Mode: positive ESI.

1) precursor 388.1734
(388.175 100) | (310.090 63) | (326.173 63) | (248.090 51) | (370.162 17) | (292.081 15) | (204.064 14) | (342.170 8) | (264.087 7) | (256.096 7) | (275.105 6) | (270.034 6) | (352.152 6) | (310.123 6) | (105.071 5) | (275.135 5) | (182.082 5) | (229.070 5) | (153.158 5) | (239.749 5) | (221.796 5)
Mass differences fit CH2O2 to 342.170. Assigned ions: 370.162 C19H25NNaO5+, 326.173 C18H25NNaO3+, 292.081 C12H15NNaO6+, 248.090 C11H15NNaO4+. C19H27NNaO6+; most likely C19H27NO6 as [M+Na]+. No structure assigned. Eluted at 805 s.
Structure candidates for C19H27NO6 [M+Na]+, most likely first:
  Harzianic acid, CCCC=CC=CC(O)=C1C(=O)C(CC(O)(C(=O)O)C(C)C)N(C)C1=O, p=0.44
  CCCC=CC=CC(O)=C1C(=O)NC(CC(O)(C(=O)O)C(C)CC)C1=O (in silico), p=0.03
  not listed, p=0.53

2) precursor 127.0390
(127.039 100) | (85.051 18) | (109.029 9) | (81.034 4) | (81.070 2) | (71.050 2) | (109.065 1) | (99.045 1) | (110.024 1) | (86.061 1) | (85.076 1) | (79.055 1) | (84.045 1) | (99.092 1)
Mass differences fit H2O to 109.029, CH2O2 to 81.034. Composition C6H7O3+; not identified further. Eluted at 806 s.

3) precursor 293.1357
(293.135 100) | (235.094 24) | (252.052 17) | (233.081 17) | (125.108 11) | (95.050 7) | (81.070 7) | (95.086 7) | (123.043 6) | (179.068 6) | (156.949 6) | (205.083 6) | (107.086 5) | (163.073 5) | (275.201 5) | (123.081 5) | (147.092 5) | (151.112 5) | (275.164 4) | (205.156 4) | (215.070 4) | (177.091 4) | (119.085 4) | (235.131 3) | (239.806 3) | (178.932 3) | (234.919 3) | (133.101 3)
Fragments: 235.094 C11H16NaO4+, 95.050 C6H7O+. Ion formula probably C14H22NaO5+. Eluted at 807 s.
Structure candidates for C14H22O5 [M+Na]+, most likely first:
  2,2-dimethyl-5-octanoyl-1,3-dioxane-4,6-dione, CCCCCCCC(=O)C1C(=O)OC(C)(C)OC1=O, p=0.19
  not listed, p=0.81

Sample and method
MS platform: Q Exactive
Study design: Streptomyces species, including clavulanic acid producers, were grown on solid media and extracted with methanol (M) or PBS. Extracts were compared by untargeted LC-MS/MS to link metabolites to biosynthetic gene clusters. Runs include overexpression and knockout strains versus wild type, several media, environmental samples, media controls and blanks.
Sample metadata: run type: blank
Study: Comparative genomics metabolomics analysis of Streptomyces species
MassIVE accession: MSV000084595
